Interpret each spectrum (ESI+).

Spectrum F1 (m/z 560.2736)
86.101:10 120.079:10[C8H10N+] 169.097:32[C8H13N2O2+] 203.106:29[C13H15O2+] 216.136:10 217.119:100[C9H17N2O4+] 231.092:24 235.153:10 244.123:21[C5H18N5O6+] 245.109:76 314.125:9 316.182:16 330.197:10 360.183:10
Annotation?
Tentatively CC(N)C(=O)N1CCCC1C(=O)NC(Cc1ccccc1)C(=O)N1CCCC1C(=O)NC(CCC(=O)O)C(=O)O or a related isomer (C27H37N5O8, [M+H]+). This scan alone may not settle the call. Confidence 0.67. RT 130 s.
Candidates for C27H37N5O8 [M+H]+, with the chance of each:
CC(N)C(=O)N1CCCC1C(=O)NC(Cc1ccccc1)C(=O)N1CCCC1C(=O)NC(CCC(=O)O)C(=O)O: 0.67
not listed: 0.33

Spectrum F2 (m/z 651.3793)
85.029:4[C4H5O2+] 107.084:4[C8H11+] 111.111:4 135.115:28[C10H15+] 153.127:100[C10H17O+] 154.129:11 171.137:77[C10H19O2+] 172.141:10 189.147:11[C10H21O3+] 201.072:4[C16H9+] 239.088:8[C19H11+] 257.103:5[C12H17O6+] 275.112:8[C12H19O7+] 293.123:7[C12H21O8+]
What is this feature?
Ion formula probably C35H55O11+. This scan alone may not settle the call. Confidence 0.60. RT 294 s.

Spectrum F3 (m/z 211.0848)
98.058:10 148.030:9 159.038:8 168.067:99 169.074:20[C11H9N2+ (loss of C2H2O)] 175.124:8 177.053:8 179.064:14 182.084:10 183.090:41[C12H11N2+ (loss of CO)] 196.063:68 197.066:32 198.065:11 211.084:100[C13H11N2O+ (precursor)]
Best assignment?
[M+H]+ of C13H10N2O, probably Pyocyanin, C[n+]1c2ccccc2nc2c([O-])cccc21. Confidence 0.85. RT 116 s.
Candidates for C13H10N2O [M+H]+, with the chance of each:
Pyocyanin, C[n+]1c2ccccc2nc2c([O-])cccc21: 0.85
not listed: 0.15

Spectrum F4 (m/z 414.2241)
86.095:10[C5H12N+] 116.066:5 130.047:11 141.091:4[C8H13O2+] 143.118:9[C7H15N2O+] 147.074:28 171.108:5 213.122:18[C10H17N2O3+] 227.103:26[C10H15N2O4+ (loss of C9H17NO3)] 244.127:100[C10H18N3O4+ (loss of C9H14O3)] 245.137:7[C12H21O5+ (loss of C7H11N3O2)] 250.124:4[C17H16NO+ (loss of C2H16N2O6)] 304.735:4 352.112:4
What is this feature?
Ion formula probably C19H32N3O7+. This ion alone may not settle the call. Confidence 0.65. RT 111 s.

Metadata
Organism: Pseudomonas aeruginosa
Instrument: microTOF LC
Strain: PA14
Genotype: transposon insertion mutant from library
Extract: ethyl acetate/methanol
Title: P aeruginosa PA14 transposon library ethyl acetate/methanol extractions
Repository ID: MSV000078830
